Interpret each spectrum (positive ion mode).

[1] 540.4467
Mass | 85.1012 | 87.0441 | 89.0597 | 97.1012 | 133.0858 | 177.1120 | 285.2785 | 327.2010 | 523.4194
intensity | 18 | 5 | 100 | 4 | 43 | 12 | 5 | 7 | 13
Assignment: Tentatively CCCCCCCCCCCCCCOCCOCCOCCOCCOCCOCCOCCO or a related isomer (C28H58O8, [M+NH4]+). Eluted at 436 s.
Possible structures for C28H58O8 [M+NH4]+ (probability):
- CCCCCCCCCCCCCCOCCOCCOCCOCCOCCOCCOCCO 53%
- none of these 47%
Fragment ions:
- 85.1012 = C6H13+
- 87.0441 = C4H7O2+
- 97.1012 = C7H13+
- 285.2785 = C18H37O2+
- 327.2010 = C14H31O8+
- 523.4194 = C28H59O8+ (NH3 lost)

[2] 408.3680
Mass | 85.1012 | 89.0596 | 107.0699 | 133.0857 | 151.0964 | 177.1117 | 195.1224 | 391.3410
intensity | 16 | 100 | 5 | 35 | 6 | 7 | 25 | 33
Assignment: Tentatively 2-[2-[2-(2-tetradecoxyethoxy)ethoxy]ethoxy]ethanol, CCCCCCCCCCCCCCOCCOCCOCCOCCO or a related isomer (C22H46O5, [M+NH4]+). Likely class: Organooxygen compounds. Eluted at 440 s.
Possible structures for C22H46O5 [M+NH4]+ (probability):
- 2-[2-[2-(2-tetradecoxyethoxy)ethoxy]ethoxy]ethanol, CCCCCCCCCCCCCCOCCOCCOCCOCCO 69%
- none of these 31%
Fragment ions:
- 85.1012 = C6H13+
- 107.0699 = C4H11O3+
- 151.0964 = C6H15O4+
- 195.1224 = C8H19O5+
- 391.3410 = C22H47O5+ (NH3 lost)

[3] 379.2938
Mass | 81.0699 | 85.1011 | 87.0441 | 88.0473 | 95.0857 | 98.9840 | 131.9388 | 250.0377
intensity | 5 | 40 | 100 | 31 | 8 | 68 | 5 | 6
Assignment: Low-mass fragments fit 95.0857 C7H11+, 87.0441 C4H7O2+, 85.1011 C6H13+, 81.0699 C6H9+. No confident formula. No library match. Eluted at 442 s.

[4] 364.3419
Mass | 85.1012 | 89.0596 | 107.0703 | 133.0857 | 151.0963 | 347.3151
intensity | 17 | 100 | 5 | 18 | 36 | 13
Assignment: Tentatively 2-[2-(2-tetradecoxyethoxy)ethoxy]ethanol, CCCCCCCCCCCCCCOCCOCCOCCO or a related isomer (C20H42O4, [M+NH4]+). Eluted at 441 s.
Possible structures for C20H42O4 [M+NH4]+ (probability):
- 2-[2-(2-tetradecoxyethoxy)ethoxy]ethanol, CCCCCCCCCCCCCCOCCOCCOCCO 61%
- none of these 39%
Fragment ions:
- 85.1012 = C6H13+
- 107.0703 = C4H11O3+
- 151.0963 = C6H15O4+
- 347.3151 = C20H43O4+ (NH3 lost)

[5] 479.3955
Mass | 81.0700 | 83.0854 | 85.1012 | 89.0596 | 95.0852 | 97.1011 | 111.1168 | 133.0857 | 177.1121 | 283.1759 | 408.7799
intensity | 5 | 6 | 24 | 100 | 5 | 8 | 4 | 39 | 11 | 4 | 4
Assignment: Tentatively 3,6,9,12,15,18-Hexaoxadotriacontan-1-ol, CCCCCCCCCCCCCCOCCOCCOCCOCCOCCOCCO or a related isomer (C26H54O7, [M+H]+). Eluted at 438 s.
Possible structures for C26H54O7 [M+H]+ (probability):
- 3,6,9,12,15,18-Hexaoxadotriacontan-1-ol, CCCCCCCCCCCCCCOCCOCCOCCOCCOCCOCCO 55%
- none of these 45%
Fragment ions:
- 81.0700 = C6H9+
- 83.0854 = C6H11+
- 85.1012 = C6H13+
- 95.0852 = C7H11+
- 97.1011 = C7H13+
- 111.1168 = C8H15+

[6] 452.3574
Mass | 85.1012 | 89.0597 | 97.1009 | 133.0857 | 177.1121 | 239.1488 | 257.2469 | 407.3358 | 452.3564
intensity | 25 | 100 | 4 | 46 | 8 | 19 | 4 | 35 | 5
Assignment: Likely formula C23H46O7 ([M+NH4]+, ion C23H50NO7+). Likely class: Carboxylic acids and derivatives. Eluted at 430 s.
Fragment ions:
- 85.1012 = C6H13+
- 89.0597 = C4H9O2+
- 97.1009 = C7H13+
- 133.0857 = C6H13O3+
- 177.1121 = C8H17O4+
- 239.1488 = C10H23O6+
- 257.2469 = C16H33O2+
- 407.3358 = C22H47O6+ (CH3NO lost)
- 452.3564 = C23H50NO7+ (precursor)

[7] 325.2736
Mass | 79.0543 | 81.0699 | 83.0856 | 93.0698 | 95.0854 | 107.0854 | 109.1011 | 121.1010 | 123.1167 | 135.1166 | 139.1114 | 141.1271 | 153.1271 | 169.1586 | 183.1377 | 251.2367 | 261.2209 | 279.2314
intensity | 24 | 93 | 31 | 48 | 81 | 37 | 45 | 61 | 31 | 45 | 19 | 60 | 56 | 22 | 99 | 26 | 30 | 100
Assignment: Likely formula C20H36O3 ([M+H]+, ion C20H37O3+). Eluted at 450 s.
Fragment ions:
- 79.0543 = C6H7+
- 81.0699 = C6H9+
- 83.0856 = C6H11+
- 93.0698 = C7H9+
- 95.0854 = C7H11+
- 107.0854 = C8H11+
- 109.1011 = C8H13+
- 123.1167 = C9H15+
- 135.1166 = C10H15+
- 139.1114 = C9H15O+
- 141.1271 = C9H17O+
- 153.1271 = C10H17O+
- 169.1586 = C11H21O+
- 183.1377 = C11H19O2+
- 251.2367 = C17H31O+ (C3H6O2 lost)
- 261.2209 = C18H29O+ (C2H8O2 lost)
- 279.2314 = C18H31O2+ (C2H6O lost)

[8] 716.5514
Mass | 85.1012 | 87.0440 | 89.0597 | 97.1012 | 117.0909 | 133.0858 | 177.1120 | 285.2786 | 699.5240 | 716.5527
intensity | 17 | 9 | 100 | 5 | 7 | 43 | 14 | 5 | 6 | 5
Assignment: Tentatively CCCCCCCCCCCCCCOCCOCCOCCOCCOCCOCCOCCOCCOCCOCCOCCO or a related isomer (C36H74O12, [M+NH4]+). Likely class: Organooxygen compounds. Eluted at 429 s.
Possible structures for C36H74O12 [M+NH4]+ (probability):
- CCCCCCCCCCCCCCOCCOCCOCCOCCOCCOCCOCCOCCOCCOCCOCCO 69%
- none of these 31%
Fragment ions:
- 85.1012 = C6H13+
- 87.0440 = C4H7O2+
- 89.0597 = C4H9O2+
- 97.1012 = C7H13+
- 117.0909 = C6H13O2+
- 133.0858 = C6H13O3+
- 177.1120 = C8H17O4+
- 285.2786 = C18H37O2+
- 699.5240 = C36H75O12+ (NH3 lost)
- 716.5527 = C36H78NO12+ (precursor)

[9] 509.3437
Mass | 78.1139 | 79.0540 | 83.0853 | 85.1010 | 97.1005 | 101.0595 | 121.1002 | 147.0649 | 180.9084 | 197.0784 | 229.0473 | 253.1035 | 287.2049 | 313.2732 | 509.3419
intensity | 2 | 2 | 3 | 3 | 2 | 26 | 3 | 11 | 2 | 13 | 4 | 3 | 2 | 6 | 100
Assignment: Ion formula probably C27H50NaO7+. Eluted at 454 s.
Fragment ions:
- 79.0540 = C6H7+
- 83.0853 = C6H11+
- 85.1010 = C6H13+
- 97.1005 = C7H13+
- 101.0595 = C5H9O2+
- 147.0649 = C6H11O4+
- 197.0784 = C8H14NaO4+
- 253.1035 = C11H18NaO5+
- 313.2732 = C19H37O3+
- 509.3419 = C27H50NaO7+ (precursor)

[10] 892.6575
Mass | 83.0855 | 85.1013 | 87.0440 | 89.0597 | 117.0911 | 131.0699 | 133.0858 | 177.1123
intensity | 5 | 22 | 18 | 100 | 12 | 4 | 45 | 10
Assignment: Tentatively CCCCCCCCCCCCCCOCCOCCOCCOCCOCCOCCOCCOCCOCCOCCOCCOCCOCCOCCOCCO or a related isomer (C44H90O16, [M+NH4]+). Eluted at 423 s.
Possible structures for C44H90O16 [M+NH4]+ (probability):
- CCCCCCCCCCCCCCOCCOCCOCCOCCOCCOCCOCCOCCOCCOCCOCCOCCOCCOCCOCCO 33%
- none of these 67%
Fragment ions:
- 83.0855 = C6H11+
- 85.1013 = C6H13+
- 87.0440 = C4H7O2+
- 89.0597 = C4H9O2+
- 117.0911 = C6H13O2+
- 131.0699 = C6H11O3+
- 133.0858 = C6H13O3+
- 177.1123 = C8H17O4+

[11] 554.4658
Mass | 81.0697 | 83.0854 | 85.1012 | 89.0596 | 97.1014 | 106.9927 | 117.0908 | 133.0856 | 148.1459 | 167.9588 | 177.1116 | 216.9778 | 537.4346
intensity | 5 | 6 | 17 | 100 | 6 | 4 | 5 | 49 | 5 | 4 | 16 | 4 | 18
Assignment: Low-mass fragments fit 133.0856 C6H13O3+, 117.0908 C6H13O2+, 97.1014 C7H13+, 89.0596 C4H9O2+, 85.1012 C6H13+, 83.0854 C6H11+. Commonly read as 133.0856 (polyethylene glycol unit), 89.0596 (polyethylene glycol unit), though other structures fit. No confident formula. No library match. Eluted at 455 s.

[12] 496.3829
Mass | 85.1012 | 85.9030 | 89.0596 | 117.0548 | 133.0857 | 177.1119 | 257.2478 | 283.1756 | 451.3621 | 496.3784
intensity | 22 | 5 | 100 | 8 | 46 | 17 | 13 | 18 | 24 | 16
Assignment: Likely formula C25H50O8 ([M+NH4]+, ion C25H54NO8+). Likely class: Carboxylic acids and derivatives. Eluted at 428 s.
Possible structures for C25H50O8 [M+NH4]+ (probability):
- CCCCCCCCCCCCOCCOCCOCCOCCOCCOCCOC=O (in silico) 16%
- none of these 84%
Fragment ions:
- 85.1012 = C6H13+
- 89.0596 = C4H9O2+
- 117.0548 = C5H9O3+
- 133.0857 = C6H13O3+
- 177.1119 = C8H17O4+
- 257.2478 = C16H33O2+
- 283.1756 = C12H27O7+
- 451.3621 = C24H51O7+ (CH3NO lost)
- 496.3784 = C25H54NO8+ (precursor)

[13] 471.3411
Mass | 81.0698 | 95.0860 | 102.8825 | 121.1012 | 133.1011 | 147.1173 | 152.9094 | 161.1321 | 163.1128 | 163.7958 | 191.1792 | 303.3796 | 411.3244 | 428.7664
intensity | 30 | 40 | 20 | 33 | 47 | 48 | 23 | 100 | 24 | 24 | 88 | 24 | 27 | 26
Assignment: Low-mass fragments fit 161.1321 C12H17+, 133.1011 C10H13+, 81.0698 C6H9+. No confident formula. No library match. Eluted at 436 s.

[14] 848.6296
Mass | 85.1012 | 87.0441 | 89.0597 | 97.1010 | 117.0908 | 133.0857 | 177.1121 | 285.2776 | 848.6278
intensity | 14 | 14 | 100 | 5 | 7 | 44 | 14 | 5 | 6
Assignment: Likely formula C42H86O15 ([M+NH4]+, ion C42H90NO15+). Eluted at 425 s.
Possible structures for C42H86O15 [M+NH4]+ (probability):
- CCCCCCCCCCCCCCOCCOCCOCCOCCOCCOCCOCCOCCOCCOCCOCCOCCOCCOCCO 47%
- none of these 53%
Fragment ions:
- 85.1012 = C6H13+
- 87.0441 = C4H7O2+
- 89.0597 = C4H9O2+
- 97.1010 = C7H13+
- 117.0908 = C6H13O2+
- 133.0857 = C6H13O3+
- 177.1121 = C8H17O4+
- 285.2776 = C18H37O2+
- 848.6278 = C42H90NO15+ (precursor)

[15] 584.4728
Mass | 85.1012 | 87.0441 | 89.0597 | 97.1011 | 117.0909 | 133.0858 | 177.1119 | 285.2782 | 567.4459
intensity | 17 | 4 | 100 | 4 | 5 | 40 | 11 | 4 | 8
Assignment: Tentatively CCCCCCCCCCCCCCOCCOCCOCCOCCOCCOCCOCCOCCO or a related isomer (C30H62O9, [M+NH4]+). Eluted at 434 s.
Possible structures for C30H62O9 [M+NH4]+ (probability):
- CCCCCCCCCCCCCCOCCOCCOCCOCCOCCOCCOCCOCCO 65%
- none of these 35%
Fragment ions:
- 85.1012 = C6H13+
- 87.0441 = C4H7O2+
- 89.0597 = C4H9O2+
- 97.1011 = C7H13+
- 117.0909 = C6H13O2+
- 133.0858 = C6H13O3+
- 177.1119 = C8H17O4+
- 285.2782 = C18H37O2+
- 567.4459 = C30H63O9+ (NH3 lost)

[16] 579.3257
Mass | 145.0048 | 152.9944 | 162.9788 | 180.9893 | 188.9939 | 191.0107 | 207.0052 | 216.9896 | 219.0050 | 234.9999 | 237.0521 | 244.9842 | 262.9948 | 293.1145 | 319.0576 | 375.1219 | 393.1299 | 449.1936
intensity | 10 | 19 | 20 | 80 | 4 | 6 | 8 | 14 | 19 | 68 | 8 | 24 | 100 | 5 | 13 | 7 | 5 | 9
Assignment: Likely formula C28H51O10P ([M+H]+, ion C28H52O10P+). Eluted at 444 s.
Possible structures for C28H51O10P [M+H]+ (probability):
- CCCCOC(=O)CC(C(=O)OCCCC)P(=O)(OCCCC)C(CC(=O)OCCCC)C(=O)OCCCC (in silico) 18%
- none of these 82%
Fragment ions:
- 145.0048 = C5H6O3P+
- 152.9944 = C3H6O5P+
- 162.9788 = C4H4O5P+
- 180.9893 = C4H6O6P+
- 188.9939 = C6H6O5P+
- 191.0107 = C6H8O5P+
- 207.0052 = C6H8O6P+
- 216.9896 = C7H6O6P+
- 219.0050 = C7H8O6P+
- 234.9999 = C7H8O7P+
- 237.0521 = C8H14O6P+
- 244.9842 = C8H6O7P+
- 262.9948 = C8H8O8P+
- 293.1145 = C12H22O6P+
- 393.1299 = C16H26O9P+
- 449.1936 = C20H34O9P+

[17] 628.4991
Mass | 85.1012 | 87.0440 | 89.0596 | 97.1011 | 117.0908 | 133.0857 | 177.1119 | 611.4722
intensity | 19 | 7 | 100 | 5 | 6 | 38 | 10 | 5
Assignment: Tentatively CCCCCCCCCCCCCCOCCOCCOCCOCCOCCOCCOCCOCCOCCO or a related isomer (C32H66O10, [M+NH4]+). Likely class: Organooxygen compounds. Eluted at 432 s.
Fragment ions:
- 85.1012 = C6H13+
- 87.0440 = C4H7O2+
- 89.0596 = C4H9O2+
- 97.1011 = C7H13+
- 117.0908 = C6H13O2+
- 133.0857 = C6H13O3+
- 177.1119 = C8H17O4+
- 611.4722 = C32H67O10+ (NH3 lost)

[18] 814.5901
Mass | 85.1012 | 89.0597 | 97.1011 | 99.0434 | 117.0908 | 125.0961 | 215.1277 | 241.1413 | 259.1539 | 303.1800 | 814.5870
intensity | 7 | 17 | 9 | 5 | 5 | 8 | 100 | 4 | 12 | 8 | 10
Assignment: Ion formula probably C41H84NO14+. Eluted at 432 s.
Possible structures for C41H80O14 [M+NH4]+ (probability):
- CCCCCCCCCCCCOCCOCCOCCOCCOCCOCCOCCOCCOCCOCCOC(=O)CCCCCCCC(=O)O (in silico) 19%
- none of these 81%
Fragment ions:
- 85.1012 = C6H13+
- 89.0597 = C4H9O2+
- 97.1011 = C7H13+
- 99.0434 = C5H7O2+
- 117.0908 = C6H13O2+
- 215.1277 = C11H19O4+
- 259.1539 = C13H23O5+
- 303.1800 = C15H27O6+
- 814.5870 = C41H84NO14+ (precursor)

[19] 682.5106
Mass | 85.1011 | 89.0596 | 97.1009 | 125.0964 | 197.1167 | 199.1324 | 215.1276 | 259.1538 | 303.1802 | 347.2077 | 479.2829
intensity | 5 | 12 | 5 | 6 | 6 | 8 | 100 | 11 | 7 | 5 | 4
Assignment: Likely formula C35H68O11 ([M+NH4]+, ion C35H72NO11+). Eluted at 438 s.
Fragment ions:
- 85.1011 = C6H13+
- 89.0596 = C4H9O2+
- 97.1009 = C7H13+
- 197.1167 = C11H17O3+
- 199.1324 = C11H19O3+
- 215.1276 = C11H19O4+
- 259.1538 = C13H23O5+
- 303.1802 = C15H27O6+

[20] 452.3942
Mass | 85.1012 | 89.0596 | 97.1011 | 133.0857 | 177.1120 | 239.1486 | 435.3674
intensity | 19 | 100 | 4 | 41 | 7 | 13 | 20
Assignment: Tentatively CCCCCCCCCCCCCCOCCOCCOCCOCCOCCO or a related isomer (C24H50O6, [M+NH4]+). Eluted at 437 s.
Possible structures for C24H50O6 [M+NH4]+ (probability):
- CCCCCCCCCCCCCCOCCOCCOCCOCCOCCO 54%
- none of these 46%
Fragment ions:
- 85.1012 = C6H13+
- 97.1011 = C7H13+
- 239.1486 = C10H23O6+
- 435.3674 = C24H51O6+ (NH3 lost)

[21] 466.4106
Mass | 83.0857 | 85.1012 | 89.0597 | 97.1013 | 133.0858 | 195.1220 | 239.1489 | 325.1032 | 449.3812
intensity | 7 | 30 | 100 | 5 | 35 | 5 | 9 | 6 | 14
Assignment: Tentatively CCCCCCCCCCCCCCCOCCOCCOCCOCCOCCO or a related isomer (C25H52O6, [M+NH4]+). Eluted at 457 s.
Possible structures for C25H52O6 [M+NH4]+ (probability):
- CCCCCCCCCCCCCCCOCCOCCOCCOCCOCCO 52%
- none of these 48%
Fragment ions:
- 83.0857 = C6H11+
- 85.1012 = C6H13+
- 97.1013 = C7H13+
- 195.1220 = C8H19O5+
- 239.1489 = C10H23O6+

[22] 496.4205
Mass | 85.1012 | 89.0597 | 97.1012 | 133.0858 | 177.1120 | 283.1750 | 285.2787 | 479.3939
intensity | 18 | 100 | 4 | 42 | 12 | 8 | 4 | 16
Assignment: Tentatively 3,6,9,12,15,18-Hexaoxadotriacontan-1-ol, CCCCCCCCCCCCCCOCCOCCOCCOCCOCCOCCO or a related isomer (C26H54O7, [M+NH4]+). Eluted at 436 s.
Possible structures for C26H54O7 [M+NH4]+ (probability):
- 3,6,9,12,15,18-Hexaoxadotriacontan-1-ol, CCCCCCCCCCCCCCOCCOCCOCCOCCOCCOCCO 59%
- none of these 41%
Fragment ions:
- 85.1012 = C6H13+
- 97.1012 = C7H13+
- 283.1750 = C12H27O7+
- 479.3939 = C26H55O7+ (NH3 lost)

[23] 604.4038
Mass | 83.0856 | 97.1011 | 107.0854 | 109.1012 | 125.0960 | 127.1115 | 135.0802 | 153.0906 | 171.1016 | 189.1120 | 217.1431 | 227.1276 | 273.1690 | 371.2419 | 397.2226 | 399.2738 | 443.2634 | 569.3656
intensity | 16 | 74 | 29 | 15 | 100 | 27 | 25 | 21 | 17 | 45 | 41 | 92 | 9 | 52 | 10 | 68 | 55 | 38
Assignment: Likely formula C31H54O10 ([M+NH4]+, ion C31H58NO10+). Eluted at 432 s.
Fragment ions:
- 83.0856 = C6H11+
- 97.1011 = C7H13+
- 107.0854 = C8H11+
- 109.1012 = C8H13+
- 127.1115 = C8H15O+
- 153.0906 = C9H13O2+
- 171.1016 = C9H15O3+
- 189.1120 = C9H17O4+
- 217.1431 = C11H21O4+
- 227.1276 = C12H19O4+
- 273.1690 = C14H25O5+
- 371.2419 = C20H35O6+
- 399.2738 = C22H39O6+
- 443.2634 = C23H39O8+
- 569.3656 = C31H53O9+ (H2O + NH3 lost)

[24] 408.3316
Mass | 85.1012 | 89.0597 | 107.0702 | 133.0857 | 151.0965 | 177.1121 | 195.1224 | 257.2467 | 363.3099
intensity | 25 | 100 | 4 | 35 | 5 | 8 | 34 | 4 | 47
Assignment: Tentatively 2-[2-[2-(2-dodecoxyethoxy)ethoxy]ethoxy]ethyl formate, CCCCCCCCCCCCOCCOCCOCCOCCOC=O or a related isomer (C21H42O6, [M+NH4]+). Likely class: Carboxylic acids and derivatives. Eluted at 432 s.
Possible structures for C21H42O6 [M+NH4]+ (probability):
- 2-[2-[2-(2-dodecoxyethoxy)ethoxy]ethoxy]ethyl formate, CCCCCCCCCCCCOCCOCCOCCOCCOC=O 56%
- none of these 44%
Fragment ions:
- 85.1012 = C6H13+
- 107.0702 = C4H11O3+
- 151.0965 = C6H15O4+
- 195.1224 = C8H19O5+
- 257.2467 = C16H33O2+
- 363.3099 = C20H43O5+ (CH3NO lost)

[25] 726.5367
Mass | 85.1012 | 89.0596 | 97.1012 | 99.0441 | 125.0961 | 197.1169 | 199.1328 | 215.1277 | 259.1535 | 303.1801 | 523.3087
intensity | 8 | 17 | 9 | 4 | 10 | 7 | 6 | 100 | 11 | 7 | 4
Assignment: Low-mass fragments fit 97.1012 C7H13+, 89.0596 C4H9O2+, 85.1012 C6H13+. Commonly read as 89.0596 (polyethylene glycol unit), though other structures fit. No confident formula. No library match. Eluted at 436 s.

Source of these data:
Source given for the study: Homo sapiens
Instrument: Q Exactive
Material: surface swab
Extract: ethanol
Setting: house
Title: Homechem LCMS data
MassIVE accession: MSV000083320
